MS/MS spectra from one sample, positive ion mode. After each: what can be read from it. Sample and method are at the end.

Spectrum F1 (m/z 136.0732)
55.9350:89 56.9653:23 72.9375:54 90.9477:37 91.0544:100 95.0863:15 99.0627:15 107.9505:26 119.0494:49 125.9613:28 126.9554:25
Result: Ion formula C6H11NNaO+; adduct and structure open. Another ion of the same compound would help confirm this. tR 1.0 min.

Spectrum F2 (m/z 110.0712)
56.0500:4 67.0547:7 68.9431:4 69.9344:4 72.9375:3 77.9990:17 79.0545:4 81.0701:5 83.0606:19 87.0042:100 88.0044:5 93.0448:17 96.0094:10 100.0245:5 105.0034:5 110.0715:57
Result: Ion C5H8N3+, likely [M+H]+ of C5H7N3; structure open. Much of the strong signal is not assigned to this ion. tR 1.0 min.

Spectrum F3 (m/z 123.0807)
53.9398:3 55.0548:7[C4H7+ (C4H4O lost)] 55.9348:4 56.9653:7 60.9870:7 67.0547:55[C5H7+ (C3H4O lost)] 72.9375:32 78.9973:11 79.0182:3[C5H3O+ (C3H8 lost)] 80.0498:18 81.0703:7[C6H9+ (C2H2O lost)] 88.0234:3 90.9478:12 93.0703:7[C7H9+ (CH2O lost)] 95.0492:21[C6H7O+ (C2H4 lost)] 95.0857:70[C7H11+ (CO lost)] 96.0445:8 96.0889:4 97.0078:45 99.0032:6 100.0244:11 104.0086:4 105.0698:4[C8H9+ (H2O lost)] 108.0570:5 113.9638:5 116.9662:8 118.0353:4 123.0806:100[C8H11O+ (precursor)]
Result: Ion formula probably C8H11O+. Another ion of the same compound would help confirm this. (p = 0.78). tR 1.0 min.

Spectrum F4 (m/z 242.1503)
64.0397:6[CH6NO2+ (C10H14N2O lost)] 84.0445:36[C4H6NO+ (C7H14N2O2 lost)] 84.9597:6 86.0967:100[C5H12N+ (C6H8N2O3 lost)] 114.0913:17[C6H12NO+ (C5H8N2O2 lost)] 129.0660:11[C5H9N2O2+ (C6H11NO lost)] 129.1022:13[C6H13N2O+ (C5H7NO2 lost)] 141.0658:11[C6H9N2O2+ (C5H11NO lost)] 162.0552:25 197.1288:83[C10H17N2O2+ (CH3NO lost)] 225.1239:58[C11H17N2O3+ (NH3 lost)]
Result: [M+H]+ of C11H19N3O3; a weak lead is CC(C)CC1NC(=O)C(CCC(N)=O)NC1=O or something close to it. Likely class: Carboxylic acids and derivatives. (p = 0.62). tR 1.0 min.
Ranked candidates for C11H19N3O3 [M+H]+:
CC(C)CC1NC(=O)C(CCC(N)=O)NC1=O 62%
3-(5-butan-2-yl-3,6-dioxopiperazin-2-yl)propanamide, CCC(C)C1NC(=O)C(CCC(N)=O)NC1=O (in silico) 3%
none of these 35%

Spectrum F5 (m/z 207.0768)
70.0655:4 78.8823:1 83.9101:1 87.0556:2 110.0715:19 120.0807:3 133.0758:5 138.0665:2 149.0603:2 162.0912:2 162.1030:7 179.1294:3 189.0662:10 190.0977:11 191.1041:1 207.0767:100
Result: Ion formula probably C10H11N2O3+. This spectrum alone may not be enough to confirm it. tR 1.1 min.

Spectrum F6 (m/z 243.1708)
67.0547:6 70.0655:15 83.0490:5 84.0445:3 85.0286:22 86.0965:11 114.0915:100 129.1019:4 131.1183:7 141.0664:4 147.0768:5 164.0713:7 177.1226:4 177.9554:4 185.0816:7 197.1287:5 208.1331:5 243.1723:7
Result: Ranked ion formulas (unconfirmed): C12H23N2O3+ (score 0.88, explains 78%). If right, neutral C12H22N2O3, [M+H]+. Under C12H23N2O3+: fragments: 208.1331 C12H18NO2+, 197.1287 C10H17N2O2+, 147.0768 C5H11N2O3+, 131.1183 C6H15N2O+, 129.1019 C6H13N2O+, 114.0915 C6H12NO+, 86.0965 C5H12N+, 85.0286 C4H5O2+, 83.0490 C5H7O+, 70.0655 C4H8N+, 67.0547 C5H7+. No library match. tR 1.2 min.

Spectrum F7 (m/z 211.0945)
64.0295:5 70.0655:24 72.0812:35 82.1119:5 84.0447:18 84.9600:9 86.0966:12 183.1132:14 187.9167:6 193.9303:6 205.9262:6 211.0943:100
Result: Small ions: 72.0812 C4H10N+, 70.0655 C4H8N+. Possible markers: 70.0655 (proline immonium). No confident formula. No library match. tR 1.2 min.

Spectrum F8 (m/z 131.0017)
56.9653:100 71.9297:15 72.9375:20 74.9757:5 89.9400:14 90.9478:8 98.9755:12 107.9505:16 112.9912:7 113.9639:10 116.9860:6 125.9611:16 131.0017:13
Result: Likely inorganic or metal-containing ion. (p = 0.80). tR 1.2 min.

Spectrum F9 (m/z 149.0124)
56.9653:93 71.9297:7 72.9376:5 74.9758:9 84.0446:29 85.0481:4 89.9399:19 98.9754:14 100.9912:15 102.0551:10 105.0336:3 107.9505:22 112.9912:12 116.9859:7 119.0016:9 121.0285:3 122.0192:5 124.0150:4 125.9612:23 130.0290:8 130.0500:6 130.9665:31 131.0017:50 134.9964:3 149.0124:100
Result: Losses from the precursor: H2O to 131.0017, 2 H2O to 112.9912, C3H9N to 89.9399. Small ions: 84.0446 C4H6NO+. Possible markers: 84.0446 (glutamate or glutamine fragment). No confident formula. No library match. tR 1.3 min.

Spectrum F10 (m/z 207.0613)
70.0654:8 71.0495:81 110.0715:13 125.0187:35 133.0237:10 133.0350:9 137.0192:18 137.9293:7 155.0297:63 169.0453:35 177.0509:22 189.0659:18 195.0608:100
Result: Losses from the precursor: CH2O to 177.0509. Small ions: 71.0495 C4H7O+. No confident formula. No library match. tR 1.3 min.

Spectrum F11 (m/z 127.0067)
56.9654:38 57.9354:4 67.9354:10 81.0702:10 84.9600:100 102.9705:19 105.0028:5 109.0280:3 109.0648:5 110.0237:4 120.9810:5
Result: Likely inorganic or metal-containing ion. (p = 0.80). tR 1.3 min.

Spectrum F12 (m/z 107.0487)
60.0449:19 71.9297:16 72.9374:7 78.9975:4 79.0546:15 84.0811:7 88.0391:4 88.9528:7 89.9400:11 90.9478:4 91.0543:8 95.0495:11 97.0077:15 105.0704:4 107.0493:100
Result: Losses from the precursor: CO to 79.0546. Small ions: 91.0543 C7H7+, 79.0546 C6H7+. Possible markers: 91.0543 (benzyl or tropylium). No confident formula. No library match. tR 1.4 min.

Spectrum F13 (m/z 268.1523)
96.1013:6 107.0106:14[C4H4NaO2+ (C8H19NO2 lost)] 209.0787:100[C9H14NaO4+ (C3H9N lost)]
Result: Tentatively the lipid CAR 5:0 (C12H23NO4, [M+Na]+). (p = 0.58). tR 1.4 min.

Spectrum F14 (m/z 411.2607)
54.0300:3 70.0655:42[C4H8N+] 72.0811:18[C4H10N+] 84.0812:7[C5H10N+] 110.0712:4[C5H8N3+] 116.0708:19[C5H10NO2+] 171.1497:10[C9H19N2O+] 213.1235:100[C10H17N2O3+ (C10H18N2O2 lost)] 214.1275:6 315.9264:4
Result: [M+H]+ of C20H34N4O5; probably CC(C)C(N)C(=O)NC(C(=O)N1CCCC1C(=O)N1CCCC1C(=O)O)C(C)C or a near isomer. Likely class: Polypeptides. (p = 0.75). tR 1.5 min.
Ranked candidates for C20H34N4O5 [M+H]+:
CC(C)C(N)C(=O)NC(C(=O)N1CCCC1C(=O)N1CCCC1C(=O)O)C(C)C 75%
none of these 25%

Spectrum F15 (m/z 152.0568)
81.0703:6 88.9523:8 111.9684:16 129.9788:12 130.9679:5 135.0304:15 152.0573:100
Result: Ion formula probably C5H6N5O+. tR 1.6 min.

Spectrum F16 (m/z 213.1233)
60.0666:5 70.0655:100[C4H8N+ (C6H9NO3 lost)] 72.0804:5[C4H10N+ (C6H7NO3 lost)] 84.9599:29 102.8803:5 102.9704:5 116.0706:16[C5H10NO2+ (C5H7NO lost)] 125.0976:6 154.9382:5 182.8684:5 213.1250:27[C10H17N2O3+ (precursor)]
Result: Ion C10H17N2O3+, likely [M+H]+ of C10H16N2O3; structure open. Likely class: Carboxylic acids and derivatives. This scan alone may not settle the call. (p = 0.86). tR 1.7 min.
Ranked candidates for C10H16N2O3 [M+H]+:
Pro-Pro, O=C(O)C1CCCN1C(=O)C1CCCN1 34%
none of these 66%

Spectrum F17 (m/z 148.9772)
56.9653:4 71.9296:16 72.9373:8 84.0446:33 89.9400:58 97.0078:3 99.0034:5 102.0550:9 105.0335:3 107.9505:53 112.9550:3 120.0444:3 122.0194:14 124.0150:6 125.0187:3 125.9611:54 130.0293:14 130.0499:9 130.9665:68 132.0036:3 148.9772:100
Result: Probably not a sample metabolite as such: iron adduct ion, FeC2H7NO3+. (p = 0.97). tR 1.7 min.

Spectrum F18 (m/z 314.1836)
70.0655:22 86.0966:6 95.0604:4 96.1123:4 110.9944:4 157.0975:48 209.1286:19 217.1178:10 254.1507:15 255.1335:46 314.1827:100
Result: Small ions: 157.0975 C7H13N2O2+, 95.0604 C5H7N2+, 86.0966 C5H12N+, 70.0655 C4H8N+. Possible markers: 70.0655 (proline immonium). No confident formula. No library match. tR 1.8 min.

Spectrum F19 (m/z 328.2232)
64.9634:3 70.0654:34[C4H8N+] 71.0688:6 72.0811:47[C4H10N+] 84.0446:6[C4H6NO+] 84.0811:4 86.0966:79[C5H12N+] 87.0997:4 116.0707:100[C5H10NO2+] 171.8536:5 185.1650:67[C10H21N2O+ (C6H9NO3 lost)] 185.8792:4 213.1604:14[C11H21N2O2+ (C5H9NO2 lost)] 230.1582:6 272.9418:3
Result: [M+H]+ of C16H29N3O4; a weak lead is Leu-Val-Pro, CC(C)CC(N)C(=O)NC(C(=O)N1CCCC1C(=O)O)C(C)C or something close to it. Likely class: Carboxylic acids and derivatives. (p = 0.52). tR 1.9 min.
Ranked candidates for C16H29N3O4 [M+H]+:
Ile-Val-Pro, CCC(C)C(N)C(=O)NC(C(=O)N1CCCC1C(=O)O)C(C)C 10%
Val-Ile-Pro, CCC(C)C(NC(=O)C(N)C(C)C)C(=O)N1CCCC1C(=O)O 8%
Leu-Val-Pro, CC(C)CC(N)C(=O)NC(C(=O)N1CCCC1C(=O)O)C(C)C 6%
Val-Leu-Pro, CC(C)CC(NC(=O)C(N)C(C)C)C(=O)N1CCCC1C(=O)O 4%
none of these 72%

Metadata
Source: Pseudomonas psychrophila
Instrument: Q Exactive
Preparation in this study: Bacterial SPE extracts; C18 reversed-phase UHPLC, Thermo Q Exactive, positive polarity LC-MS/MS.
Sample: method: C18 RP, positive, Q Exactive
Data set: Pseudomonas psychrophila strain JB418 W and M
